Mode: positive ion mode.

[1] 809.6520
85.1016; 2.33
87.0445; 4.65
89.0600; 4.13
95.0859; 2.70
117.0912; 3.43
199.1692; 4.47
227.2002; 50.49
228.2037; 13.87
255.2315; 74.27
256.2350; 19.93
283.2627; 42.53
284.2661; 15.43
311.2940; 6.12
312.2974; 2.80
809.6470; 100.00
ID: Low-mass fragments fit 89.0600 C4H9O2+, 87.0445 C4H7O2+. Formula: undetermined. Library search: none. Retention 7.3 min.

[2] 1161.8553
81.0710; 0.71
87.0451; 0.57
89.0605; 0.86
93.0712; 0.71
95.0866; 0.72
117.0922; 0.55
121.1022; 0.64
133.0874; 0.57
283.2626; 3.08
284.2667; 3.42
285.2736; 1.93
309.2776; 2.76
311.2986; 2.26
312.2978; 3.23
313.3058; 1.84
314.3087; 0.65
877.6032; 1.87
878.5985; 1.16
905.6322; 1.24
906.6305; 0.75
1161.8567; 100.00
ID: Low-mass fragments fit 121.1022 C9H13+, 117.0922 C6H13O2+, 95.0866 C7H11+, 89.0605 C4H9O2+, 87.0451 C4H7O2+, 81.0710 C6H9+. Formula: undetermined. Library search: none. Retention 7.2 min.

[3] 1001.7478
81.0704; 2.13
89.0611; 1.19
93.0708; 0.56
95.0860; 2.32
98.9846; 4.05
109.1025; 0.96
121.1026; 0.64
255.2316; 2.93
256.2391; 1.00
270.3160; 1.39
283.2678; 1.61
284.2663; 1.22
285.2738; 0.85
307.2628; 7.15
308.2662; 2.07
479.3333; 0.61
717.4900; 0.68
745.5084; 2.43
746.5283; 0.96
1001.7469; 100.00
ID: Low-mass fragments fit 95.0860 C7H11+, 93.0708 C7H9+, 81.0704 C6H9+. Formula: undetermined. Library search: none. Retention 7.5 min.

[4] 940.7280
89.0603; 4.40
95.0859; 4.36 "C7H11+"
199.1691; 29.79 "C12H23O2+"
200.1727; 3.22
227.2003; 100.00 "C14H27O2+"
228.2037; 14.98
255.2316; 64.06 "C16H31O2+"
256.2349; 10.17
283.2628; 92.92 "C18H35O2+"
284.2662; 18.23
311.2940; 28.15 "C20H39O2+"
312.2974; 6.05
940.7311; 6.70 "C50H102NO14+ (precursor)"
ID: [M+NH4]+ of C50H98O14; a weak lead is CCCCCCCCCCCCCCCC(=O)OCCOCCOCCOCCOCCOCCOCCOCCOCCOCCOCCOC(=O)CCCCCCCCCCC or something close to it. Likely class: Glycerolipids. Estimated probability 0.60. Retention 7.2 min.
Ranked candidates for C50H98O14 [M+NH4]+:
- CCCCCCCCCCCCCCCC(=O)OCCOCCOCCOCCOCCOCCOCCOCCOCCOCCOCCOC(=O)CCCCCCCCCCC, p=0.60
- other, p=0.40

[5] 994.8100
95.0860; 3.65
255.2316; 10.31 "C16H31O2+"
283.2628; 46.46 "C18H35O2+"
297.2784; 80.22 "C19H37O2+"
298.2816; 15.49
311.2941; 100.00 "C20H39O2+"
312.2974; 18.04
325.3098; 5.27 "C21H41O2+"
479.3232; 5.40 "C24H47O9+"
994.8130; 3.31 "C55H112NO13+ (precursor)"
ID: Ion formula probably C55H112NO13+. Estimated probability 0.59. Retention 7.6 min.
Ranked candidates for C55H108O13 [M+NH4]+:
- CCCCCCCCCCCCCCCCCC(=O)OCCOCCOCCOCCOCCOCCOCCOCCOCCOCCOC(=O)CCCCCCCCCCCCCCCC (in silico), p=0.22
- other, p=0.78

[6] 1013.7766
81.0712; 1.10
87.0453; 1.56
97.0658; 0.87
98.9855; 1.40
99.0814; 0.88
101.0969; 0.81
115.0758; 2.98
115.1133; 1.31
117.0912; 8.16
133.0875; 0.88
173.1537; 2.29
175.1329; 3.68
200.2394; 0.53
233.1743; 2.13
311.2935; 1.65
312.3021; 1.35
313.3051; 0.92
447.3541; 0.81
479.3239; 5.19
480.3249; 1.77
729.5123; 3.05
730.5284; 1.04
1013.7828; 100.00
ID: Low-mass fragments fit 115.0758 C6H11O2+, 101.0969 C6H13O+, 99.0814 C6H11O+, 97.0658 C6H9O+. Formula: undetermined. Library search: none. Retention 7.4 min.

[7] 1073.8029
98.9845; 1.43
101.0613; 0.59
283.2632; 0.71 "C18H35O2+"
284.2661; 1.00
311.2943; 0.93 "C20H39O2+"
312.2975; 1.03
313.3009; 0.58
789.5305; 1.82 "C40H78NaO13+"
790.5346; 0.94
817.5627; 1.81 "C42H82NaO13+"
818.5671; 0.81
1073.8036; 100.00 "C58H114NaO15+ (precursor)"
ID: [M+Na]+ of C58H114O15; a weak lead is CCCCCCCCCCCCCCCCCC(=O)OCCOCCOCCOCCOCCOCCOCCOCCOCCOCCOCCOCCOC(=O)CCCCCCCCCCCCCCC or something close to it. This scan alone may not settle the call. Estimated probability 0.58. Retention 7.4 min.
Ranked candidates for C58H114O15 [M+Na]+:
- CCCCCCCCCCCCCCCCCC(=O)OCCOCCOCCOCCOCCOCCOCCOCCOCCOCCOCCOCCOC(=O)CCCCCCCCCCCCCCC, p=0.58
- other, p=0.42

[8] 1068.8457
283.2627; 100.00 "C18H35O2+"
284.2660; 18.40
311.2939; 94.48 "C20H39O2+"
312.2972; 20.30
ID: Likely CCCCCCCCCCCCCCCCCC(=O)OCCOCCOCCOCCOCCOCCOCCOCCOCCOCCOCCOCCOC(=O)CCCCCCCCCCCCCCC or a close isomer (C58H114O15, [M+NH4]+). Estimated probability 0.74. Retention 7.3 min.
Ranked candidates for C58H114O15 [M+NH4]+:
- CCCCCCCCCCCCCCCCCC(=O)OCCOCCOCCOCCOCCOCCOCCOCCOCCOCCOCCOCCOC(=O)CCCCCCCCCCCCCCC, p=0.74
- other, p=0.26

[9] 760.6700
115.0756; 4.35 "C6H11O2+"
283.2628; 97.80 "C18H35O2+"
284.2660; 20.72
311.2940; 100.00 "C20H39O2+"
312.2973; 22.18
ID: Likely CCCCCCCCCCCCCCCCCC(=O)OCCOCCOCCOCCOCCOC(=O)CCCCCCCCCCCCCCC or a close isomer (C44H86O8, [M+NH4]+). Likely class: Glycerolipids. Estimated probability 0.78. Retention 7.5 min.
Ranked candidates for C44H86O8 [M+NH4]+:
- CCCCCCCCCCCCCCCCCC(=O)OCCOCCOCCOCCOCCOC(=O)CCCCCCCCCCCCCCC, p=0.78
- other, p=0.22

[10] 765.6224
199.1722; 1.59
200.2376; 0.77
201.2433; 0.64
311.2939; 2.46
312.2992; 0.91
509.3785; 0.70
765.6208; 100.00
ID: Ion formula probably C44H86NaO8+. This ion alone may not settle the call. Retention 7.5 min.

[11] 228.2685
116.1435; 21.80 "C7H18N+ loss of C8H16"
117.1469; 1.36
228.2684; 100.00 "C15H34N+ (precursor)"
ID: Composition C15H34N+; not identified further. Likely class: Organonitrogen compounds. Estimated probability 1.00. Retention 7.2 min.

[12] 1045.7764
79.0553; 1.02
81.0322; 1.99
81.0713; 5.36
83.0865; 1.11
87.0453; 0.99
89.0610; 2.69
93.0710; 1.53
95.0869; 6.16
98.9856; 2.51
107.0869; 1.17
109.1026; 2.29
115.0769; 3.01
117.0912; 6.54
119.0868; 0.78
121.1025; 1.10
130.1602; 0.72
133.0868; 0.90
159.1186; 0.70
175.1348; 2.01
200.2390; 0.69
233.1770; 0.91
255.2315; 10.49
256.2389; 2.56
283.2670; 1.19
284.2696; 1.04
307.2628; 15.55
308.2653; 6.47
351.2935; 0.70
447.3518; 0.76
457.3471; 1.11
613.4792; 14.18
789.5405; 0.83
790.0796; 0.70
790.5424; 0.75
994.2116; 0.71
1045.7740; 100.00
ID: Low-mass fragments fit 93.0710 C7H9+, 83.0865 C6H11+, 79.0553 C6H7+. Formula: undetermined. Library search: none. Retention 7.4 min.

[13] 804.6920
283.2628; 100.00 "C18H35O2+"
284.2661; 19.80
311.2939; 96.19 "C20H39O2+"
312.2972; 21.41
ID: Likely CCCCCCCCCCCCCCCCCC(=O)OCCOCCOCCOCCOCCOCCOC(=O)CCCCCCCCCCCCCCC or a close isomer (C46H90O9, [M+NH4]+). Estimated probability 0.73. Retention 7.2 min.
Ranked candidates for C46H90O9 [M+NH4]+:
- CCCCCCCCCCCCCCCCCC(=O)OCCOCCOCCOCCOCCOCCOC(=O)CCCCCCCCCCCCCCC, p=0.73
- other, p=0.27

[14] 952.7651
255.2315; 12.74 "C16H31O2+"
283.2627; 100.00 "C18H35O2+"
284.2661; 19.45
311.2938; 11.71 "C20H39O2+"
ID: Ion C52H106NO13+, likely [M+NH4]+ of C52H102O13; structure open. Likely class: Glycerolipids. Estimated probability 0.80. Retention 7.5 min.
Ranked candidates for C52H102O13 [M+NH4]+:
- CCCCCCCCCCCCCCCC(=O)OCCOCCOCCOCCOCCOCCOCCOCCOCCOCCOC(=O)CCCCCCCCCCCCCCC, p=0.45
- CCCCCCCCCCCCCCCCCC(=O)OCCOCCOCCOCCOCCOCCOCCOCCOCCOCCOC(=O)CCCCCCCCCCCCC (in silico), p=0.06
- other, p=0.49

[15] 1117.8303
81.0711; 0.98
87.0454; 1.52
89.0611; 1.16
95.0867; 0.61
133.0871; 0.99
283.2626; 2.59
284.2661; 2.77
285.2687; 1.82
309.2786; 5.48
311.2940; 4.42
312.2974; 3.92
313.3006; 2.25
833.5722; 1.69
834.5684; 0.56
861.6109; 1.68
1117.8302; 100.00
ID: Low-mass fragments fit 95.0867 C7H11+. Formula: undetermined. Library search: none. Retention 7.2 min.

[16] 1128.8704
117.0913; 3.06
255.2315; 26.15 "C16H31O2+"
256.2353; 4.71
283.2628; 100.00 "C18H35O2+"
284.2661; 17.03
311.2940; 27.42 "C20H39O2+"
312.2976; 6.23
ID: Ion formula probably C60H122NO17+. Estimated probability 0.50. Retention 7.2 min.
Ranked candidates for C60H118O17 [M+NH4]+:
- CCCCCCCCCCCCCCCC(=O)OCCOCCOCCOCCOCCOCCOCCOCCOCCOCCOCCOCCOCCOCCOC(=O)CCCCCCCCCCCCCCC (in silico), p=0.14
- other, p=0.86

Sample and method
Organism or sample type: Homo sapiens
MS platform: Q Exactive
Preparation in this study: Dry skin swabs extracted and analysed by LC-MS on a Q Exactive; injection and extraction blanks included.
Sample metadata: time: 12 days since placement; material: skin swab, left hip (dry swab); clinical group: post rupture
Project: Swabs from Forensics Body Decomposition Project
Tags: Corpse, Swab, Decomposition
Accession: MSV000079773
